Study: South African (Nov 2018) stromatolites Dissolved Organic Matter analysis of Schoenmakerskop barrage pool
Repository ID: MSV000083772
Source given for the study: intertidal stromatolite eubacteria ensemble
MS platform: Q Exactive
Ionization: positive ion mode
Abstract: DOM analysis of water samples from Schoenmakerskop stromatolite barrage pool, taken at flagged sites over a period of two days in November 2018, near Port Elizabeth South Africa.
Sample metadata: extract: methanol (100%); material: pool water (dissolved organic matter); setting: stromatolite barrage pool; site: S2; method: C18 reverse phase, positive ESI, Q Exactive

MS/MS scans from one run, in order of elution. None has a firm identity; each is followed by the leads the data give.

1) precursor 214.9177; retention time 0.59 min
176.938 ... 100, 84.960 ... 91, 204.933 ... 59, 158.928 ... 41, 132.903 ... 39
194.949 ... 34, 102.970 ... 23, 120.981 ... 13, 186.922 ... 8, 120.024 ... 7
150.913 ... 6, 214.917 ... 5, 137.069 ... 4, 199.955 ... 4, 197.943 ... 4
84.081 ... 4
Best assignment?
Likely inorganic or metal-containing ion.

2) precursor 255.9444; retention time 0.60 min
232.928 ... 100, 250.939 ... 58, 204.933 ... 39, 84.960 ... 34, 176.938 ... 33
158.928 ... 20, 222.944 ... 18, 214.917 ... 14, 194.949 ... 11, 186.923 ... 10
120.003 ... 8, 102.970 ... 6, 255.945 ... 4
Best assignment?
Likely inorganic or metal-containing ion.

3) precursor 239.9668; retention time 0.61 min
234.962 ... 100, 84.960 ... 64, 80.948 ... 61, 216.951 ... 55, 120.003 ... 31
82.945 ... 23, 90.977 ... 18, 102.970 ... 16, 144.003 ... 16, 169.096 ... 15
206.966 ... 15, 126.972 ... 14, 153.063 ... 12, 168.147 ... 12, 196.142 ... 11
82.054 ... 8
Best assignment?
Likely inorganic or metal-containing ion.

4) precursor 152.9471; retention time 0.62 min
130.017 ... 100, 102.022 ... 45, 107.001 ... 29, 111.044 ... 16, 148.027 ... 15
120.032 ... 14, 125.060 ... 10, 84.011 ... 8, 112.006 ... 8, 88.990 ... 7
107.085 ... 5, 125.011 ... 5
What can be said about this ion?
No confident formula. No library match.

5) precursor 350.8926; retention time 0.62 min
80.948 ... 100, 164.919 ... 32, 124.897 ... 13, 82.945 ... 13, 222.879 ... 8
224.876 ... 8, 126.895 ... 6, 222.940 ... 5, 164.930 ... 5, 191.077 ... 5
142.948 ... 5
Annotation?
Likely inorganic or metal-containing ion.

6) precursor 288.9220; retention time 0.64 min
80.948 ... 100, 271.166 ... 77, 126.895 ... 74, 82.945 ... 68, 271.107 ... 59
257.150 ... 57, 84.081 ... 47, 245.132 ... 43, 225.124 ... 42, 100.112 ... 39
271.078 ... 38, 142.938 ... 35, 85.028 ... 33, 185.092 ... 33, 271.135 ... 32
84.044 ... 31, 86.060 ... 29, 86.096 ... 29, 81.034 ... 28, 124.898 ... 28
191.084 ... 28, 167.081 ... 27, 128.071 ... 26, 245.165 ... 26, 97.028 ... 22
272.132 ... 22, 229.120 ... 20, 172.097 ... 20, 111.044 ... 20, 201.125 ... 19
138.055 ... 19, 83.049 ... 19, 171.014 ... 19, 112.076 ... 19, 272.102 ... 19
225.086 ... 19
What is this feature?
Likely inorganic or metal-containing ion. A better scan would help confirm this.

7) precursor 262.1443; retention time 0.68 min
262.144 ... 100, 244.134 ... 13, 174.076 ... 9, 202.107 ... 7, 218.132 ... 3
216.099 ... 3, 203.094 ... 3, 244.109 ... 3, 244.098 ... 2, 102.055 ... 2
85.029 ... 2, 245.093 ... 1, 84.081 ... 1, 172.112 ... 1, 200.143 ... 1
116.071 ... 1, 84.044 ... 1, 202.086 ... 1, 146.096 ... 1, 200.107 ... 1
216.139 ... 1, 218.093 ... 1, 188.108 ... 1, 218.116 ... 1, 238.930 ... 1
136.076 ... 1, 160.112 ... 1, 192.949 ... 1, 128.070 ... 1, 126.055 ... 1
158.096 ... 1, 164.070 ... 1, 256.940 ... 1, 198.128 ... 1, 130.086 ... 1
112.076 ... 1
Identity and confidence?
Precursor loses H2O to 244.134. By mass alone: 172.112 C12H14N+, 160.112 C11H14N+, 158.096 C11H12N+, 146.096 C10H12N+, 130.086 C6H12NO2+, 128.070 C6H10NO2+, 126.055 C6H8NO2+, 116.071 C5H10NO2+, 102.055 C4H8NO2+, 85.029 C4H5O2+, 84.081 C5H10N+, 84.044 C4H6NO+. No confident formula. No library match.

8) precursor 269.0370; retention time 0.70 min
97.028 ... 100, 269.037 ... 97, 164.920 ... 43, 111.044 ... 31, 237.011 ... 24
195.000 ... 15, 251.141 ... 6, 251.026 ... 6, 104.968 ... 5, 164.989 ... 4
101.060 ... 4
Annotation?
Precursor loses CH4O to 237.011. No confident formula. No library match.

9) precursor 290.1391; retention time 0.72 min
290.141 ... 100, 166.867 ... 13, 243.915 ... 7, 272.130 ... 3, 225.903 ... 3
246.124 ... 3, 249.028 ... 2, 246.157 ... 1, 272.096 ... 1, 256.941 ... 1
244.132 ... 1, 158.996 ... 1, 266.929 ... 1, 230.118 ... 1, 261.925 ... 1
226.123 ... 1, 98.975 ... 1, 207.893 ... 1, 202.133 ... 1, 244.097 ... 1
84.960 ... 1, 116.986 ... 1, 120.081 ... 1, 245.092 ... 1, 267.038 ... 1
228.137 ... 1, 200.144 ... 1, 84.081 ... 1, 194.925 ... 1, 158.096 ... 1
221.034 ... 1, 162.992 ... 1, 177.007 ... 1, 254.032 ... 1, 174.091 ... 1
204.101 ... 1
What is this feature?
By mass alone: 120.081 C8H10N+, 84.081 C5H10N+. No confident formula. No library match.

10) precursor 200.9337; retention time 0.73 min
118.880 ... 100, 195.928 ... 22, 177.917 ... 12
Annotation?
Likely inorganic or metal-containing ion.

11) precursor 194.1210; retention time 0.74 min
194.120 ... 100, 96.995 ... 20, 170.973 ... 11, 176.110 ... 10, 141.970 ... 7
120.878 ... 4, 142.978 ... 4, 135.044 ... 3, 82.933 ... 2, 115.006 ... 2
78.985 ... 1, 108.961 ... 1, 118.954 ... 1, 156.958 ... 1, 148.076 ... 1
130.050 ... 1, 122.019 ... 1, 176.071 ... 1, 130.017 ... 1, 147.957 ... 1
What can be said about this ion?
Precursor loses H2O to 176.110. No confident formula. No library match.

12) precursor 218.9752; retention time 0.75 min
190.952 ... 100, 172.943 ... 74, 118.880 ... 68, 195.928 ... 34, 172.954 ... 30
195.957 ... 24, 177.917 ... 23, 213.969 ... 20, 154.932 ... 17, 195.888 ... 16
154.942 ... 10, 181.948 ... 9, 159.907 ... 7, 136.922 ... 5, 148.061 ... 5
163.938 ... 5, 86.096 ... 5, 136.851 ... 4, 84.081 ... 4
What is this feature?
Likely inorganic or metal-containing ion.

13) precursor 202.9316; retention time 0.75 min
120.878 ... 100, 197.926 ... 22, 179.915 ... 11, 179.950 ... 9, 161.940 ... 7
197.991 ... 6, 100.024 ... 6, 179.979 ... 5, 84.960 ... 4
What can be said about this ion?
Likely inorganic or metal-containing ion.

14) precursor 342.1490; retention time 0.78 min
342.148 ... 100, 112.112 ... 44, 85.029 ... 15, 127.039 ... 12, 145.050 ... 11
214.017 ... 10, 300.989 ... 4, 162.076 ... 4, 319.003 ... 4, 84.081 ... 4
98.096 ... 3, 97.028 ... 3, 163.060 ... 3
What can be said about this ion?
By mass alone: 163.060 C6H11O5+, 145.050 C6H9O4+, 127.039 C6H7O3+, 112.112 C7H14N+, 98.096 C6H12N+, 97.028 C5H5O2+, 85.029 C4H5O2+, 84.081 C5H10N+. No confident formula. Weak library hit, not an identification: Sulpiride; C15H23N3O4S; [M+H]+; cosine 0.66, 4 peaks.

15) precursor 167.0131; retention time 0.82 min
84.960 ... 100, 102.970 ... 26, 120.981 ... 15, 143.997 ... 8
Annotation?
Likely inorganic or metal-containing ion.

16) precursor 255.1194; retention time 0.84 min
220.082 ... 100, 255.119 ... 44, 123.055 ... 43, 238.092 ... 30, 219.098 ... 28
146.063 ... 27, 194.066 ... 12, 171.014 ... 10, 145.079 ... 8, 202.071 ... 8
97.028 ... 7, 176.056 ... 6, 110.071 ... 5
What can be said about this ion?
Precursor loses NH3 to 238.092, H2O + NH3 to 220.082, 2 H2O to 219.098. Formula candidates: C9H23N2O2S2+ 0.80. Top candidate: [M+H]+ of C9H22N2O2S2. Assuming C9H23N2O2S2+: fragments: 238.092 C9H20NO2S2+, 220.082 C9H18NOS2+, 219.098 C9H19N2S2+, 202.071 C9H16NS2+, 194.066 C7H16NOS2+, 176.056 C7H14NS2+, 146.063 C6H12NOS+, 145.079 C6H13N2S+, 97.028 C5H5O2+. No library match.
